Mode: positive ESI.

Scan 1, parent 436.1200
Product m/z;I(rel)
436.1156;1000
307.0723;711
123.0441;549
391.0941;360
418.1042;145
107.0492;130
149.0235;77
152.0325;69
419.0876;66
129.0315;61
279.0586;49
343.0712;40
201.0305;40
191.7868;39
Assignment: Low-mass fragments fit 123.0441 C7H7O2+, 107.0492 C7H7O+. It comes off at 1.6 min.

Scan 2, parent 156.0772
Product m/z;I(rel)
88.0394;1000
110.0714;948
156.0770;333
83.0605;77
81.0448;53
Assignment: Likely 3-(1-Pyrazolyl)-alanine, NC(Cn1cccn1)C(=O)O (C6H9N3O2, [M+H]+). Confidence 0.80. It comes off at 1.0 min.
Peaks:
  81.0448 C4H5N2+ (*Cn1cccn1)
  83.0605 C4H7N2+ (*Cn1cccn1)
  88.0394 C3H6NO2+ loss of C3H4N2
  110.0714 C5H8N3+ loss of CH2O2
  156.0770 C6H10N3O2+ precursor
Chance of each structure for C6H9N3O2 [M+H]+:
  3-(1-Pyrazolyl)-alanine, NC(Cn1cccn1)C(=O)O 0.80
  none of these 0.20

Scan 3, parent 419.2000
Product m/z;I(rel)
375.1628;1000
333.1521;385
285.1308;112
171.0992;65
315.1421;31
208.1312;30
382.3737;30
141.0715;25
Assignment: Ranked ion formulas (unconfirmed): C16H32N2NaO9+ 0.08. It comes off at 2.0 min.

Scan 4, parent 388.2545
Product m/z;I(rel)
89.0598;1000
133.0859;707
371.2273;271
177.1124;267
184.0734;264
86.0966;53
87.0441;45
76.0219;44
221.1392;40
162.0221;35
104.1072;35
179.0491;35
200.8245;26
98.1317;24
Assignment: Likely Octaethylene glycol, OCCOCCOCCOCCOCCOCCOCCOCCO (C16H34O9, [M+NH4]+). Likely class: Organooxygen compounds. Confidence 0.89. It comes off at 2.0 min.
Peaks:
  87.0441 C4H7O2+
  89.0598 C4H9O2+ (*CCOCCO)
  133.0859 C6H13O3+ (*CCOCCOCCO)
  177.1124 C8H17O4+ (*CCOCCOCCOCCO)
  184.0734 C9H12O4+•
  371.2273 C16H35O9+ loss of NH3
Chance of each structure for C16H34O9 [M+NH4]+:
  Octaethylene glycol, OCCOCCOCCOCCOCCOCCOCCOCCO 0.89
  none of these 0.11

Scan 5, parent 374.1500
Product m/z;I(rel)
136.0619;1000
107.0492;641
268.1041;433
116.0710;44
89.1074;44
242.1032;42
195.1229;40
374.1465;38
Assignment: Low-mass fragments fit 136.0619 C5H6N5+, 107.0492 C7H7O+. Ranked ion formulas (unconfirmed): C14H24N5O5S+ 0.34. It comes off at 0.6 min.

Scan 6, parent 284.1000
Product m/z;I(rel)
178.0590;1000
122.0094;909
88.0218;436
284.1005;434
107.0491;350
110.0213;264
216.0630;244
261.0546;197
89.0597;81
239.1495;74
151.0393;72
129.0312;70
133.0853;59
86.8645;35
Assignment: Ion formula probably C13H15N3NaO3+. Confidence 0.57. It comes off at 1.0 min.
Peaks:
  107.0491 C7H7O+
  110.0213 C3H5NNaO2+
  129.0312 C7H6NaO+
  151.0393 C8H7O3+
  178.0590 C6H9N3NaO2+
  216.0630 C10H11NNaO3+ loss of C3H4N2
  284.1005 C13H15N3NaO3+ precursor

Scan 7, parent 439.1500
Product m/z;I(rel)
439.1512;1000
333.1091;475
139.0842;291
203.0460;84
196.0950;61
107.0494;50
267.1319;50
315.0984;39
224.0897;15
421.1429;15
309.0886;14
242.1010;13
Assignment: Likely formula C18H28N2O7S ([M+Na]+, ion C18H28N2NaO7S+). Confidence 0.87. It comes off at 2.0 min.
Peaks:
  107.0494 C7H7O+
  139.0842 C5H12N2NaO+
  196.0950 C8H15NNaO3+
  267.1319 C11H20N2NaO4+
  315.0984 C11H20N2NaO5S+
  333.1091 C11H22N2NaO6S+
  439.1512 C18H28N2NaO7S+ precursor
Chance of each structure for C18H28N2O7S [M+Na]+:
  CC(C)(CO)C(O)C(=O)NCCC(=O)NCCS(=O)(=O)Cc1ccc(O)cc1 (in silico) 0.21
  none of these 0.79

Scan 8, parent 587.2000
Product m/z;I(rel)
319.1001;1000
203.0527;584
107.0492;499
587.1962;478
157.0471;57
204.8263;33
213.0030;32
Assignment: Low-mass fragments fit 107.0492 C7H7O+. Ranked ion formulas (unconfirmed): C30H32N2NaO9+ 0.19. It comes off at 1.6 min.

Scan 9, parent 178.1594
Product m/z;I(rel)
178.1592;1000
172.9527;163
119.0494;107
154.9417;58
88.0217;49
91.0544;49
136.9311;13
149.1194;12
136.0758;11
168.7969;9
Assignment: Low-mass fragments fit 91.0544 C7H7+. It comes off at 1.8 min.

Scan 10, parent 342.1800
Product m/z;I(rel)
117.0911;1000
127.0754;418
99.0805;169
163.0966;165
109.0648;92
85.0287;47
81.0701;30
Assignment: Low-mass fragments fit 127.0754 C7H11O2+, 117.0911 C6H13O2+, 109.0648 C7H9O+, 99.0805 C6H11O+. It comes off at 1.6 min.

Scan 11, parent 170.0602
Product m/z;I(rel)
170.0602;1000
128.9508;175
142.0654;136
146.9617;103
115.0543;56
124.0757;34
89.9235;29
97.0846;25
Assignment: [M+H-H2O]+ of C11H9NO2; best candidate, uncertain: Indoleacrylic acid, O=C(O)C=Cc1c[nH]c2ccccc12. It comes off at 1.2 min.

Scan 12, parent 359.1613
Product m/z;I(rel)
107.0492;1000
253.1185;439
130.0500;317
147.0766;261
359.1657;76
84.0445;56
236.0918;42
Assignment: Likely formula C19H22N2O5 ([M+H]+, ion C19H23N2O5+). Likely class: Carboxylic acids and derivatives. Confidence 0.76. It comes off at 1.8 min.
Peaks:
  84.0445 C4H6NO+
  107.0492 C7H7O+
  130.0500 C5H8NO3+
  147.0766 C5H11N2O3+
  236.0918 C12H14NO4+
  253.1185 C12H17N2O4+

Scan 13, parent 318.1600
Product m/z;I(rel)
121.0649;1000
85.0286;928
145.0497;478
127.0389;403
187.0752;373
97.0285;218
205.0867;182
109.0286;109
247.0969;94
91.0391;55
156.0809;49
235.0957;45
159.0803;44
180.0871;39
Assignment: Low-mass fragments fit 121.0649 C8H9O+, 109.0286 C6H5O2+, 97.0285 C5H5O2+, 91.0391 C3H7O3+, 85.0286 C4H5O2+. It comes off at 1.1 min.

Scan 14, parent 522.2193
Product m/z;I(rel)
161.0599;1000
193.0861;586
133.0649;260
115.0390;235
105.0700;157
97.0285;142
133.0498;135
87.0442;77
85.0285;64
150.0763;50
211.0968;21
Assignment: Tentatively COc1cc(C=CCO)cc(OC)c1OC1OC(CO)C(O)C(O)C1OC1OCC(O)(CO)C1O or a related isomer (C22H32O13, [M+NH4]+). Likely class: Organooxygen compounds. Confidence 0.53. It comes off at 1.8 min.
Peaks:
  85.0285 C4H5O2+
  87.0442 C4H7O2+
  97.0285 C5H5O2+
  105.0700 C8H9+
  115.0390 C5H7O3+
  133.0498 C5H9O4+
  133.0649 C9H9O+
  150.0763 C5H12NO4+
  161.0599 C10H9O2+
  193.0861 C11H13O3+
Chance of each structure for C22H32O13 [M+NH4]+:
  Tinosinen, COc1cc(C=CCO)cc(OC)c1OC1OC(CO)C(O)C(OC2OCC(O)(CO)C2O)C1O 0.28
  COc1cc(C=CCO)cc(OC)c1OC1OC(CO)C(O)C(O)C1OC1OCC(O)(CO)C1O 0.19
  COc1cc(C=CCO)cc(OC2OC(CO)C(O)C(O)C2OC2OCC(O)(CO)C2O)c1OC 0.05
  COc1cc(C=CCO)cc(OC)c1OC1OCC(O)(COC2OC(CO)C(O)C(O)C2O)C1O 0.05
  COc1cc(C=CCO)cc(OC)c1OC1OC(COC2OCC(O)(CO)C2O)C(O)C(O)C1O 0.05
  none of these 0.38

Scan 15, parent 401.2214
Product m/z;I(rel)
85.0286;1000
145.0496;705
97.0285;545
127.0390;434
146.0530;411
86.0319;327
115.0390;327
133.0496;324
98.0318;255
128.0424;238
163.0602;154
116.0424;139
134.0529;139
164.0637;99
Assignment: Likely formula C16H30O10 ([M+NH4]+, ion C16H34NO10+). What was isolated is the M+1 isotope of that ion. Confidence 0.70. It comes off at 2.0 min.

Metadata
Sample origin: Cucumis melo
Acquired on: Q Exactive
Preparation in this study: Melon root extracts analysed by LC-MS/MS on a Q Exactive; root sections start, middle and end sampled 5 days after bacterization.
Material: root, start section
Time: 5 days
Data set: bacterized roots
MassIVE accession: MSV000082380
